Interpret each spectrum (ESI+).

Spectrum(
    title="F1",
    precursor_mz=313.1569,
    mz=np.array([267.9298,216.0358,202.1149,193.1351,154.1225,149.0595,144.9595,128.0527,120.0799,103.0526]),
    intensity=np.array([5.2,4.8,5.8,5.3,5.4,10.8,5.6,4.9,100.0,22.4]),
    assignment=["","","","C11H17N2O+","C9H16NO+","C9H9O2+","","","C8H10N+",""]
)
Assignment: [M+H]+ of C18H20N2O3; a weak lead is Phe-Phe, NC(Cc1ccccc1)C(=O)NC(Cc1ccccc1)C(=O)O or something close to it. Class: Carboxylic acids and derivatives. Estimated probability 0.61. Retention time: 1.1 min.
Ranked candidates for C18H20N2O3 [M+H]+: Phe-Phe, NC(Cc1ccccc1)C(=O)NC(Cc1ccccc1)C(=O)O, p=0.61; NC(Cc1ccccc1)C(=O)NCCOC(=O)c1ccccc1 (in silico), p=0.04; something else, p=0.35

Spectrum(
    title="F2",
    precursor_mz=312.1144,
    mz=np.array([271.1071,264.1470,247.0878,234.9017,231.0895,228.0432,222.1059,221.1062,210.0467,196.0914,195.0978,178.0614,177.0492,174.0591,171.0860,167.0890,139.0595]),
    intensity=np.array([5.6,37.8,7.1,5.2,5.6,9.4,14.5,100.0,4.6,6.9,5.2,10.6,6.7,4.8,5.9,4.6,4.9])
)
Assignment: No confident match or formula. Retention time: 1.3 min.

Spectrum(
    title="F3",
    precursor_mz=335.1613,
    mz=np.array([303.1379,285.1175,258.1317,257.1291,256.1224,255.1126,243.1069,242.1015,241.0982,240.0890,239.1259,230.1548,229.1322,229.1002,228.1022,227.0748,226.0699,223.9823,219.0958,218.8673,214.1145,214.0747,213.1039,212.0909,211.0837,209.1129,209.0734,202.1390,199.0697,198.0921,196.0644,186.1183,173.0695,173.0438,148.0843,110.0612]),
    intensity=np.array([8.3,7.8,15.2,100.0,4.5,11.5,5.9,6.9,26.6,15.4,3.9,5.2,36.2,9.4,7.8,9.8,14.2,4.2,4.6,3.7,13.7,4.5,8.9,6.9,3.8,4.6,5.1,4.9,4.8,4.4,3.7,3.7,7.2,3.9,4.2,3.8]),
    assignment=["","","","C15H17N2O2+ loss of C2H6O3","","C15H15N2O2+ loss of C2H8O3","","","C14H13N2O2+ loss of C3H10O3","","","C15H20NO+","C14H17N2O+","","C14H14NO2+","","C10H12NO5+","","","","","","C13H13N2O+","C10H14NO4+","","C7H17N2O5+","","","","C13H12NO+","","","","","",""]
)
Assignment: Likely formula C17H22N2O5 ([M+H]+, ion C17H23N2O5+). Estimated probability 0.70. Retention time: 2.4 min.

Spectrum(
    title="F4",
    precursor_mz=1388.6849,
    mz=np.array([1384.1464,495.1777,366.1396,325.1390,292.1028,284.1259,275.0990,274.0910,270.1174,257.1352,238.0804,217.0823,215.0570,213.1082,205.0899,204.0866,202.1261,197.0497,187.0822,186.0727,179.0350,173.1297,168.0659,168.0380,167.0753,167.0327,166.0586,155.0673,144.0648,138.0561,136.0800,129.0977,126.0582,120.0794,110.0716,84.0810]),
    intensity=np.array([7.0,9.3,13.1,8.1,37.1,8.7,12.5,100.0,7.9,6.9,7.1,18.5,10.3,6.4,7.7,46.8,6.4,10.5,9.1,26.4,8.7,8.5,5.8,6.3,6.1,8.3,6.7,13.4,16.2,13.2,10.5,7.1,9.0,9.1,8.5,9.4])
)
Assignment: Fragments with one fitting formula: 138.0561 C7H8NO2+, 84.0810 C5H10N+. Retention time: 4.2 min.

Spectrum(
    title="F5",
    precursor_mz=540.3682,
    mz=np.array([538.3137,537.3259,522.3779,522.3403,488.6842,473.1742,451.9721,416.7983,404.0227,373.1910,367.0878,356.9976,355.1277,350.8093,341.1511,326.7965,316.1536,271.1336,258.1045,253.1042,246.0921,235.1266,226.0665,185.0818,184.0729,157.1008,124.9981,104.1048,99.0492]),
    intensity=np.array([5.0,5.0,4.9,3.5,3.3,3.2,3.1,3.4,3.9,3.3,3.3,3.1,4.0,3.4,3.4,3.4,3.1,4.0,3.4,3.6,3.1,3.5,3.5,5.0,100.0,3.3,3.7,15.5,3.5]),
    assignment=["","","","","","","","","","","","","","","","","","","","","","","","C9H13O4+","C5H15NO4P+","","","",""]
)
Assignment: Likely formula C26H54NO8P ([M+H]+, ion C26H55NO8P+). Class: Glycerophospholipids. Estimated probability 0.79. Retention time: 5.2 min.

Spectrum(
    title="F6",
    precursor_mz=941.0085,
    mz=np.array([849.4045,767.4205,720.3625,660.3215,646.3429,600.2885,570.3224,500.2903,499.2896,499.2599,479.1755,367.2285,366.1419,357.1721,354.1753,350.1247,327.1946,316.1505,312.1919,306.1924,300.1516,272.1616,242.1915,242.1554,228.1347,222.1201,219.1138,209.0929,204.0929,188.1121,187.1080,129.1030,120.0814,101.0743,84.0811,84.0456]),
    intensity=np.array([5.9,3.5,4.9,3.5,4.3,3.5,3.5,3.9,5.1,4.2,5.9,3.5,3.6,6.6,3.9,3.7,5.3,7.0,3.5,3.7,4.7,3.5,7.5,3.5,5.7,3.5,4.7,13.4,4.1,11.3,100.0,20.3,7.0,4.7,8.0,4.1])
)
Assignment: Fragments with one fitting formula: 120.0814 C8H10N+, 84.0811 C5H10N+. Retention time: 5.9 min.

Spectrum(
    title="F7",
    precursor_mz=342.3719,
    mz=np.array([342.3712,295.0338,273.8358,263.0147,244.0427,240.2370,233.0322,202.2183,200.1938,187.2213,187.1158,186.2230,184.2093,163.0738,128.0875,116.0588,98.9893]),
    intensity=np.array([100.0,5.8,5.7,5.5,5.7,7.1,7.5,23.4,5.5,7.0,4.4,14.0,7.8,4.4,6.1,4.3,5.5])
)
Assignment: Tentative composition C22H48NO+. This scan alone may not settle the call. Retention time: 6.0 min.

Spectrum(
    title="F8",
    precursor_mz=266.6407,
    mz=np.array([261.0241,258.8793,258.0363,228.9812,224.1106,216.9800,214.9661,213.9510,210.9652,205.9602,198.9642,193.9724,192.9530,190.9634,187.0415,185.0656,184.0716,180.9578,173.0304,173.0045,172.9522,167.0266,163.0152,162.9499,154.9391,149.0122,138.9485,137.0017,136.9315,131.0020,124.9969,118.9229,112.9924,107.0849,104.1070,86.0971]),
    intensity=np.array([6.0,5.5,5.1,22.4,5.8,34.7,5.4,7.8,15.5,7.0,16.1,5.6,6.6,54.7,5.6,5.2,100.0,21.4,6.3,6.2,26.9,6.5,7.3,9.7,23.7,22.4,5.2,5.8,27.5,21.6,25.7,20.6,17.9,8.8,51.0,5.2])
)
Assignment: No confident match or formula. Retention time: 6.2 min.

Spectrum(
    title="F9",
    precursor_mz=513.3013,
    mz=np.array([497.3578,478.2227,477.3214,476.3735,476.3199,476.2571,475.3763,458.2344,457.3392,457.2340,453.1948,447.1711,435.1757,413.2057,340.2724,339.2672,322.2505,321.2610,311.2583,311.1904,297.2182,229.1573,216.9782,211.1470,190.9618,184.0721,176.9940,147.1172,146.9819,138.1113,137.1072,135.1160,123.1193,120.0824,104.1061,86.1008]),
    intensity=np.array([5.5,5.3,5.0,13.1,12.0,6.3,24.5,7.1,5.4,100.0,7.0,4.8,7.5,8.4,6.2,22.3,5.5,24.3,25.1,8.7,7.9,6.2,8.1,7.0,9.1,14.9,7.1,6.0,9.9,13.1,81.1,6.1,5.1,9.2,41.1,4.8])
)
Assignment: Fragments with one fitting formula: 147.1172 C11H15+, 137.1072 C8H13N2+, 104.1061 C5H14NO+. Commonly read as 104.1061 (choline), though other structures fit. Retention time: 6.2 min.

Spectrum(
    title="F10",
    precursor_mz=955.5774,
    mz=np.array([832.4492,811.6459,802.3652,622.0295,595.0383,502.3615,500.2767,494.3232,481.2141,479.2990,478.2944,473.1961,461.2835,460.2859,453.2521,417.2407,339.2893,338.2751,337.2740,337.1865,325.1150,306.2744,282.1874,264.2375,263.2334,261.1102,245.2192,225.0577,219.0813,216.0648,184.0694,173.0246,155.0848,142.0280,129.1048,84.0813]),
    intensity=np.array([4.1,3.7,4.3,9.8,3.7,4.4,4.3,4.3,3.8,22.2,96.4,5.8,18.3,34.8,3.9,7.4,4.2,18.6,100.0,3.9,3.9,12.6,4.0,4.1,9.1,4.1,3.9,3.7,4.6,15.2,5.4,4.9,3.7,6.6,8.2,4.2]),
    assignment=["","","","","","","","","","","","","","","","","C21H39O3+","","C21H37O3+","","","","","","C13H31N2O3+","","","","","","","","","","","C5H10N+"]
)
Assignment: Tentative composition C46H89N2O14P2+. Class: Glycerophospholipids. Estimated probability 0.82. Retention time: 6.6 min.

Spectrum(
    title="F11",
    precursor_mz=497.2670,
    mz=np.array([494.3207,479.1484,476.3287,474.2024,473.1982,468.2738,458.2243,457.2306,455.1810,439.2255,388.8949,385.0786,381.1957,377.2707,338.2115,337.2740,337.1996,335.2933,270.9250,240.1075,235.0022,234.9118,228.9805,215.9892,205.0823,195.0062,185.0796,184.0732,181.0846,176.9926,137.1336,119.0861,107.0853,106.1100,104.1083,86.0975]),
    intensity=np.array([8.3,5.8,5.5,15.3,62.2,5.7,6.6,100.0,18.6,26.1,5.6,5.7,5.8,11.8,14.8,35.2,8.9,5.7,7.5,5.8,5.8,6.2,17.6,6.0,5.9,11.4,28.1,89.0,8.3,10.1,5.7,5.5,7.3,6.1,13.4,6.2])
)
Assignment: Fragments with one fitting formula: 137.1336 C10H17+, 119.0861 C9H11+, 107.0853 C8H11+, 104.1083 C5H14NO+, 86.0975 C5H12N+. Retention time: 6.6 min.

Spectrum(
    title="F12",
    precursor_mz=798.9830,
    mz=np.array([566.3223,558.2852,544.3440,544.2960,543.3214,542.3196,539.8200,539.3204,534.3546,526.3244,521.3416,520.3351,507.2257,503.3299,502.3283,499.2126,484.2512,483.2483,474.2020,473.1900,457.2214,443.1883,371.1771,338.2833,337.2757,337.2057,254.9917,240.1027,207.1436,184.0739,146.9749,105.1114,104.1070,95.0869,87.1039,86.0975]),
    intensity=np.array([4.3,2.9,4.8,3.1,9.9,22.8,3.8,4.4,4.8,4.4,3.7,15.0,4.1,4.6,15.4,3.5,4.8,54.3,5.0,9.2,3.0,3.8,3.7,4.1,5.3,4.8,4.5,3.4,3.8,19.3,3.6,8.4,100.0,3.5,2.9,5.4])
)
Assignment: Fragments with one fitting formula: 104.1070 C5H14NO+, 86.0975 C5H12N+. Commonly read as 104.1070 (choline), though other structures fit. Retention time: 6.7 min.

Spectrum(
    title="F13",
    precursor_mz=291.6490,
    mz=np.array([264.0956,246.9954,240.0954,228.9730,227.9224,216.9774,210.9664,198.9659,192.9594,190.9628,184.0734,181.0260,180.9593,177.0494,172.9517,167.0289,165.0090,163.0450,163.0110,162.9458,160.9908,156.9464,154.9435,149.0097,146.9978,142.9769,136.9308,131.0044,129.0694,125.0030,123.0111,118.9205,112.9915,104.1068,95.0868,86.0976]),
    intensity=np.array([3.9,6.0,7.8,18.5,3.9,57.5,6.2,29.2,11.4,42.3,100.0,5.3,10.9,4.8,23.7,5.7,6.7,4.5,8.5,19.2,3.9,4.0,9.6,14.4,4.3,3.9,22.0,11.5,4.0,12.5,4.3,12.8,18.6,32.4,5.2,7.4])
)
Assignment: Fragments with one fitting formula: 86.0976 C5H12N+. Retention time: 6.7 min.

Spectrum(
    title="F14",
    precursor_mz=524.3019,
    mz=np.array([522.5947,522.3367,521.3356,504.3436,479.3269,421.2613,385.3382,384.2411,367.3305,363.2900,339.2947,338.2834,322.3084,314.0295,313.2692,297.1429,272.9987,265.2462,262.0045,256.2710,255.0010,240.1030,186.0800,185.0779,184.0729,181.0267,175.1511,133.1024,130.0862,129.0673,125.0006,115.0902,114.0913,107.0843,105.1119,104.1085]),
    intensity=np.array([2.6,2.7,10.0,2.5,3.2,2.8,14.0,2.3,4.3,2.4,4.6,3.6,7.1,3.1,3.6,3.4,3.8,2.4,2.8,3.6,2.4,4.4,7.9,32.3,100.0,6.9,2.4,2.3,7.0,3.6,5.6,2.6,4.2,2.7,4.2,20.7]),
    assignment=["","","","","","","","","","","","","C21H40NO+","","","","","","","","","C15H14NO2+","","","C5H15NO4P+","C5H10O5P+","","","C6H12NO2+","","C2H6O4P+","","C6H12NO+","","",""]
)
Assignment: Tentatively the lipid PC 16:1;O (C24H46NO9P, [M+H]+). Estimated probability 0.71. Retention time: 6.9 min.

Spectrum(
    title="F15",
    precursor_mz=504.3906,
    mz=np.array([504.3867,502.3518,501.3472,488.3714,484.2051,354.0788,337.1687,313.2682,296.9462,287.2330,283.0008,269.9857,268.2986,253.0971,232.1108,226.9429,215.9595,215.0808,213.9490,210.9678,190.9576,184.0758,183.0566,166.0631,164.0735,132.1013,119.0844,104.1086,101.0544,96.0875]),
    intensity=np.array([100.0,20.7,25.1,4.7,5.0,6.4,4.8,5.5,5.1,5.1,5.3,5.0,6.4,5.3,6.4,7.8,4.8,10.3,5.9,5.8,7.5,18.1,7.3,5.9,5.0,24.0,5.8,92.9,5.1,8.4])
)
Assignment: Tentative composition C27H54NO7+. Retention time: 7.0 min.

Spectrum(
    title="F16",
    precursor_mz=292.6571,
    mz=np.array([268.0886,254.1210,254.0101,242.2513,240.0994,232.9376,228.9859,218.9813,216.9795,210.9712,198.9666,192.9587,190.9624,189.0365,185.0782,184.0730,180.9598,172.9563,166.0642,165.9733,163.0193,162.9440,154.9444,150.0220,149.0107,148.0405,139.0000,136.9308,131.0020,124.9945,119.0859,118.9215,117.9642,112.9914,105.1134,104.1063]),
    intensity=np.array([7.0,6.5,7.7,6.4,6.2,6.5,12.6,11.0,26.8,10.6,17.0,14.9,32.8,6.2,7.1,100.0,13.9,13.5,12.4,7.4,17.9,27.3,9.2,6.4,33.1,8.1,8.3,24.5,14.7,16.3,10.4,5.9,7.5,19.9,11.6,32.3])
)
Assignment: Not annotated. Retention time: 7.1 min.

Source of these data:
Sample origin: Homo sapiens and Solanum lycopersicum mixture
Mass spectrometer: maXis
Study design: Benchmark dataset of defined mixtures of four extracts (NIST human serum, two human fecal samples, tomato seedling) at different ratios, run in triplicate. Three chromatographic conditions were run on a qTOF to test ordination methods.
Extract: 70/30 methanol/water, SPE Oasis HLB
Serum percent: 75
Material: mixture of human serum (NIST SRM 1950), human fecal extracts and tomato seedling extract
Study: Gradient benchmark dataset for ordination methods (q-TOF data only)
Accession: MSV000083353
